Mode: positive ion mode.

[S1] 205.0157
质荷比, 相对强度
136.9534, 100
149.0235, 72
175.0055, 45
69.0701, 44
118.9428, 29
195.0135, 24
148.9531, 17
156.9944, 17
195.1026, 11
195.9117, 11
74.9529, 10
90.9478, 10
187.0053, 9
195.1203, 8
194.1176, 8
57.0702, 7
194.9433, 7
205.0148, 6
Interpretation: Mass differences fit CH2O to 175.0055, C4H8 to 148.9531, C5H8 to 136.9534. By mass alone: 69.0701 C5H9+. No formula scored well. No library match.

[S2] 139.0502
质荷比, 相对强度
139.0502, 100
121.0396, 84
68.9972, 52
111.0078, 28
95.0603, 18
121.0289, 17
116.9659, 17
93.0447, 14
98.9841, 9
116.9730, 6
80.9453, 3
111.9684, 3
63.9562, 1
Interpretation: [M+H]+ of C6H6N2O2; best candidate, uncertain: Urocanic acid, O=C(O)C=Cc1cnc[nH]1.
Fragment ions: 68.9972: C3HO2+ (C3H6N2 lost) | 93.0447: C5H5N2+ (CH2O2 lost) | 95.0603: C5H7N2+ (CO2 lost) | 121.0396: C6H5N2O+ (H2O lost) | 139.0502: precursor
Ranked candidates for C6H6N2O2 [M+H]+: Urocanic acid, O=C(O)C=Cc1cnc[nH]1: 67% | 2-(1H-pyrimidin-6-ylidene)acetic acid, O=C(O)C=C1C=CN=CN1: 8% | not listed: 25%

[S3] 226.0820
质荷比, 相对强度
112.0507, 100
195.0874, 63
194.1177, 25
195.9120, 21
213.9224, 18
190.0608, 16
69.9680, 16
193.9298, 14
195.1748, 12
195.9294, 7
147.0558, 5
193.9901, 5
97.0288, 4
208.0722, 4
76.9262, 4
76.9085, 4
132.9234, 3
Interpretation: Tentative composition C9H12N3O4+. Some main peaks are unassigned, so the spectrum may be mixed.

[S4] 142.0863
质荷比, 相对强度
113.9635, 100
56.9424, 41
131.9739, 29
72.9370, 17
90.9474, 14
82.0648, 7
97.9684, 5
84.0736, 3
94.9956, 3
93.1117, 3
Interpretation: Tentative composition C7H12NO2+. Some main peaks are unassigned, so the spectrum may be mixed.

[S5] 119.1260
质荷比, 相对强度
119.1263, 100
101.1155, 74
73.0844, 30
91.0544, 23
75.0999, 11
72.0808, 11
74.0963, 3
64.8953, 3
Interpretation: Mass differences fit H2O to 101.1155, C2H6O to 73.0844. No formula scored well. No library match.

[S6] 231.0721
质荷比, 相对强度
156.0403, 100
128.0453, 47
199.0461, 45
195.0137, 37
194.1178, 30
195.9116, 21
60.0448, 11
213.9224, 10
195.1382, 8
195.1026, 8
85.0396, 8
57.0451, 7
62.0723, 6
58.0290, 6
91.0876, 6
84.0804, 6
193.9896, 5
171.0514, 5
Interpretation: C7H11N4O5+; most likely C7H10N4O5 as [M+H]+. No structure assigned.
Fragment ions: 57.0451: C2H5N2+ | 58.0290: C2H4NO+ | 60.0448: C2H6NO+ | 84.0804: C5H10N+ | 85.0396: C3H5N2O+ | 128.0453: C4H6N3O2+ | 156.0403: C5H6N3O3+ (C2H5NO2 lost) | 171.0514: C5H7N4O3+ (C2H4O2 lost) | 199.0461: C6H7N4O4+ (CH4O lost)

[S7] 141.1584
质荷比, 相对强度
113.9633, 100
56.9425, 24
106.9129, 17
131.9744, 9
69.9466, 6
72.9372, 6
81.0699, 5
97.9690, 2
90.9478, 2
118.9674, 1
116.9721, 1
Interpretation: Reads as inorganic or metal-containing ion.

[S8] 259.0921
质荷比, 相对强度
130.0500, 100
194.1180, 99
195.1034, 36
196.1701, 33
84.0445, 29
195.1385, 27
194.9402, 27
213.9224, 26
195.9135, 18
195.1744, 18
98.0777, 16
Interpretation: Tentative composition C10H15N2O6+. Some main peaks are unassigned, so the spectrum may be mixed.

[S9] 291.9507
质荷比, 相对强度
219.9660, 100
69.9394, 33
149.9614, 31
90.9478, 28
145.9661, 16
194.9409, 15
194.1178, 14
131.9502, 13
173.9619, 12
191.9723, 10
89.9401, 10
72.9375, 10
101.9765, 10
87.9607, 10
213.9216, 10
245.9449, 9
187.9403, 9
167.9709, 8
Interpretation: Reads as inorganic or metal-containing ion.

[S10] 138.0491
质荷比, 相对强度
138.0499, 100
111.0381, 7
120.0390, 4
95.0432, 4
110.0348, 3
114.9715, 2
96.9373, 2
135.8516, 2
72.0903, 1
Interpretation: Mass differences fit H2O to 120.0390, HCN to 111.0381, HNCO to 95.0432. No formula scored well. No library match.

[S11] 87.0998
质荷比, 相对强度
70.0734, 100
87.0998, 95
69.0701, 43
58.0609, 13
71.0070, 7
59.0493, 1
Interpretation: Mass differences fit NH3 to 70.0734. No formula scored well. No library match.

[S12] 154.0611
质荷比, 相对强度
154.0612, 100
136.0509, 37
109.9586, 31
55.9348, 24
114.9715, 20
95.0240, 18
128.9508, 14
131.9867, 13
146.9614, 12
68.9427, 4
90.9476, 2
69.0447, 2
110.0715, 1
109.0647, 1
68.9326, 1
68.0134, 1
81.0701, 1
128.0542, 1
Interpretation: C6H8N3O2+; most likely C6H7N3O2 as [M+H]+. No structure assigned.

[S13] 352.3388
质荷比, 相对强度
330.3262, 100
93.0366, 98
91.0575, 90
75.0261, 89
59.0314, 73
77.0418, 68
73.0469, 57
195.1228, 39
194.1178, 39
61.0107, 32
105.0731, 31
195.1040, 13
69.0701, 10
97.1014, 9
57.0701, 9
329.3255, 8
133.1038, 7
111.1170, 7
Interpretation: By mass alone: 111.1170 C8H15+, 97.1014 C7H13+, 69.0701 C5H9+, 57.0701 C4H9+. No formula scored well. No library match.

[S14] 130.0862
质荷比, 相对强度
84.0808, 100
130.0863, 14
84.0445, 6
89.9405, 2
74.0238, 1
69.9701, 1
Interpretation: [M+H]+ of C6H11NO2; best candidate, uncertain: Pipecolic acid, O=C(O)C1CCCCN1. Likely class: Carboxylic acids and derivatives.
Fragment ions: 84.0445: C4H6NO+ (C2H6O lost) | 84.0808: C5H10N+ (CH2O2 lost) | 130.0863: precursor
Ranked candidates for C6H11NO2 [M+H]+: Pipecolic acid, O=C(O)C1CCCCN1: 61% | not listed: 39%

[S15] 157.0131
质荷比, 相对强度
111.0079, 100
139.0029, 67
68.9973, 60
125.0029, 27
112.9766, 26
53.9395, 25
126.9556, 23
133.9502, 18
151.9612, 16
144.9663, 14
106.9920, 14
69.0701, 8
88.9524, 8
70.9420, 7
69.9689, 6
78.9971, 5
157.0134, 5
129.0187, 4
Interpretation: C6H5O5+; most likely C6H4O5 as [M+H]+. No structure assigned.
Fragment ions: 68.9973: C3HO2+ (C3H4O3 lost) | 111.0079: C5H3O3+ (CH2O2 lost) | 129.0187: C5H5O4+ (CO lost) | 157.0134: precursor
Ranked candidates: 2-hydroxy-6-oxopyran-4-carboxylic acid, O=C(O)c1cc(O)oc(=O)c1 as [M+H]+: 15% | 4-hydroxy-6-oxopyran-3-carboxylic acid, O=C(O)c1coc(=O)cc1O as [M+H]+: 7% | Citric acid, O=C(O)CC(O)(CC(=O)O)C(=O)O as [M+H-2H2O]+: 6% | not listed: 72%

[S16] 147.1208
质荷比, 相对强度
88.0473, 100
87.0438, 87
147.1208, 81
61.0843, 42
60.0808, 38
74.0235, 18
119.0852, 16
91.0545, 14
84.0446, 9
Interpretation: Mass differences fit C3H9N to 88.0473. No formula scored well. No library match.

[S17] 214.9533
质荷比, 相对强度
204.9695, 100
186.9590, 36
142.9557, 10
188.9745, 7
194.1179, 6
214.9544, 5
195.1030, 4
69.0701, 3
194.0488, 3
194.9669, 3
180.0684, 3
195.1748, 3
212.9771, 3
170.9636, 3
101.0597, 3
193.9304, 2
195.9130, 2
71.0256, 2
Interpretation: Reads as inorganic or metal-containing ion.

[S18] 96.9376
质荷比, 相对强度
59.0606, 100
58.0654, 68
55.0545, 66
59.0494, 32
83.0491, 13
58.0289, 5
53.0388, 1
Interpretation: No formula scored well. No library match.

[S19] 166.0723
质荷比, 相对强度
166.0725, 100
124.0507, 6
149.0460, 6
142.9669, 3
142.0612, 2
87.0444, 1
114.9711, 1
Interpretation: Tentative composition C6H8N5O+. The call may need more than this one scan.
Fragment ions: 124.0507: C5H6N3O+ (CH2N2 lost) | 149.0460: C6H5N4O+ (NH3 lost) | 166.0725: precursor
Ranked candidates for C6H7N5O [M+H]+: 7-MeG, Cn1cnc2nc(N)nc(O)c21: 23% | 9-Methylguanine, Cn1cnc2c(O)nc(N)nc21: 7% | 2-amino-6,7-dihydro-3H-pteridin-4-one, Nc1nc2c(c(=O)[nH]1)=NCCN=2: 4% | not listed: 66%

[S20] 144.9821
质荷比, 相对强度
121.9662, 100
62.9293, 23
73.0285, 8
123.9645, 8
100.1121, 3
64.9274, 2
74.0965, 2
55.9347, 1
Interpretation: Reads as inorganic or metal-containing ion.

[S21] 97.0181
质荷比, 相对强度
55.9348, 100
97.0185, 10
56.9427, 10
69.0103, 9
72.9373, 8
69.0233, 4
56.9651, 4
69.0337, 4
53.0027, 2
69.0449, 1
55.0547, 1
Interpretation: Reads as inorganic or metal-containing ion.

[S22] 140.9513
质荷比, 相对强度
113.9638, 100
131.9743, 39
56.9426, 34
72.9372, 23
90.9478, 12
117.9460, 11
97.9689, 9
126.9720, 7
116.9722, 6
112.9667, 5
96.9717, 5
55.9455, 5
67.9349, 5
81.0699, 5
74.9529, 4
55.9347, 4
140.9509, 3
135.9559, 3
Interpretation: Reads as inorganic or metal-containing ion.

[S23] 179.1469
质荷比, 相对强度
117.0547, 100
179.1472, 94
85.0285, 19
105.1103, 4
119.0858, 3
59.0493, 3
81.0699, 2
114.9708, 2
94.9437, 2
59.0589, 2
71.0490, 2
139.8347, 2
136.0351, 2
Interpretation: No formula scored well. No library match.

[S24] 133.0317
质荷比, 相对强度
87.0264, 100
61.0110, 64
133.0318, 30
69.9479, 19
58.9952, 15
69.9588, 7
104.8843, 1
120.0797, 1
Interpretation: C5H9O2S+; most likely C5H8O2S as [M+H]+. No structure assigned.
Fragment ions: 58.9952: C2H3S+ (C3H6O2 lost) | 61.0110: C2H5S+ (C3H4O2 lost) | 87.0264: C4H7S+ (CH2O2 lost) | 133.0318: precursor
Ranked candidates for C5H8O2S [M+H]+: 3-methylsulfanyloxolan-2-one, CSC1CCOC1=O: 42% | not listed: 58%

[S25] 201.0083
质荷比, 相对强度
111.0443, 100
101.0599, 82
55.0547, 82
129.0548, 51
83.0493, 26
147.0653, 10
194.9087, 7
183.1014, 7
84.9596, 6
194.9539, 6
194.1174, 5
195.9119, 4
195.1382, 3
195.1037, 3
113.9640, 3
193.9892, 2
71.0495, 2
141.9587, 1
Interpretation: No formula scored well. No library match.
